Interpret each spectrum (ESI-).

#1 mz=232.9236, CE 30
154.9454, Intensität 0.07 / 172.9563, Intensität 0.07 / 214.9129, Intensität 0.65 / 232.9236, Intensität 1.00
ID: Likely inorganic or metal-containing ion. (p = 0.80). Eluted at 418 s.

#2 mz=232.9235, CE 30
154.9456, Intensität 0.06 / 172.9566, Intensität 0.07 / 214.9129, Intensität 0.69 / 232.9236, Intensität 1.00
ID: Likely inorganic or metal-containing ion. (p = 0.80). Eluted at 415 s.

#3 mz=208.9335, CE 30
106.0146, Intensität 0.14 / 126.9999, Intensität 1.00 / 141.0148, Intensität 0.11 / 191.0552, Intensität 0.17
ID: Ion formula probably C7H4Cl3O-. This scan alone may not settle the call. Much of the strong signal is not assigned to this ion. Eluted at 413 s.

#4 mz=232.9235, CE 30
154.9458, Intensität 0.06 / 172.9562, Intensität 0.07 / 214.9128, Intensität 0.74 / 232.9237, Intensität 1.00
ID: Likely inorganic or metal-containing ion. (p = 0.80). Eluted at 412 s.

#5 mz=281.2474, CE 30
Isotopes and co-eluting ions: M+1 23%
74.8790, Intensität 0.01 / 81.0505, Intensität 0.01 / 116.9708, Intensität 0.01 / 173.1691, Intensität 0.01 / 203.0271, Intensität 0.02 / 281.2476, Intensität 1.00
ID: Ion formula probably C18H33O2-. Eluted at 411 s.

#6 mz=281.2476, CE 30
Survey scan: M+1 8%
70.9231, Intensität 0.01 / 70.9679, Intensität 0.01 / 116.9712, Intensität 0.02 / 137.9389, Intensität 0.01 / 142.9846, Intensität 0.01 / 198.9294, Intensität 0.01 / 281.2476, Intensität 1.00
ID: Ion formula probably C18H33O2-. Eluted at 419 s.

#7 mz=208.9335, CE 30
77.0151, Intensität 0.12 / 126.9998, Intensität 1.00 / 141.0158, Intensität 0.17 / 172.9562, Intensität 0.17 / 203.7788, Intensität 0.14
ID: Probably not a sample metabolite as such: magnesium adduct ion, MgC3H2O7Cl-. (p = 0.50). Eluted at 415 s.

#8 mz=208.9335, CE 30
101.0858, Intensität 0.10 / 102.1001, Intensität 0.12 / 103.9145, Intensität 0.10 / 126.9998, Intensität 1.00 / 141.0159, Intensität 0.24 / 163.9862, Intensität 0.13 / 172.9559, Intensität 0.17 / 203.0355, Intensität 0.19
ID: Probably not a sample metabolite as such: magnesium adduct ion, MgC3H2O7Cl-. (p = 0.50). Eluted at 419 s.

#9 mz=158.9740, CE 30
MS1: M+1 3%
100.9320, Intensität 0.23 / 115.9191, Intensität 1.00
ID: Likely inorganic or metal-containing ion. (p = 0.80). Eluted at 418 s.

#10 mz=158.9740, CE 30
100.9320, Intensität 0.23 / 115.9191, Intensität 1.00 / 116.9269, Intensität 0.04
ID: Likely inorganic or metal-containing ion. (p = 0.80). Eluted at 416 s.

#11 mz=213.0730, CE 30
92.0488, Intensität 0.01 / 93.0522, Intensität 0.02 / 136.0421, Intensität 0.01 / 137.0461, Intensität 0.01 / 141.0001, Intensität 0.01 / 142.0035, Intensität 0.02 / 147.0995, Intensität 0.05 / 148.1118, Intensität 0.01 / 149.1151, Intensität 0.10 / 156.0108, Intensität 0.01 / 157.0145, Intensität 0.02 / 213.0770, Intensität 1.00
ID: No confident formula. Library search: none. The spectrum may be mixed. Eluted at 415 s.

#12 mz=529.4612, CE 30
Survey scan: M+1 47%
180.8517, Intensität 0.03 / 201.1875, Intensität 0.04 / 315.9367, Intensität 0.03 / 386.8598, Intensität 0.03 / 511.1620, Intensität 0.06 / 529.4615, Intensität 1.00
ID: Ion formula probably C35H61O3-. This scan alone may not settle the call. Eluted at 418 s.

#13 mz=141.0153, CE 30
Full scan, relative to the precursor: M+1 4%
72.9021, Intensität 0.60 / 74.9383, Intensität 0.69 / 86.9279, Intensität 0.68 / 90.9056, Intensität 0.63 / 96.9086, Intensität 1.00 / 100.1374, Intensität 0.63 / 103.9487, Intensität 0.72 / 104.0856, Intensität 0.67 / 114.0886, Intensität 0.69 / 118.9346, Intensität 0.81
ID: Likely inorganic or metal-containing ion. (p = 0.65). Eluted at 412 s.

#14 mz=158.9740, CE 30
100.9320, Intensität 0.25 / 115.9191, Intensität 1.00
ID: Likely inorganic or metal-containing ion. (p = 0.80). Eluted at 413 s.

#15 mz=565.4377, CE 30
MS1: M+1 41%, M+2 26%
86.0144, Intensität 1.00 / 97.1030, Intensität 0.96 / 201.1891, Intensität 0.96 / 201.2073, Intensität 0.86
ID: Composition C35H62ClO3-; not identified further. Another ion of the same compound would help confirm this. Eluted at 413 s.

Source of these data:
Sample origin: Homo sapiens
Acquired on: Thermo Q Exactive Plus Orbitrap
This injection: material: jejunum lumen supernatant; time: time point 16; method: CSH, negative mode; factor: Time point 16
Project: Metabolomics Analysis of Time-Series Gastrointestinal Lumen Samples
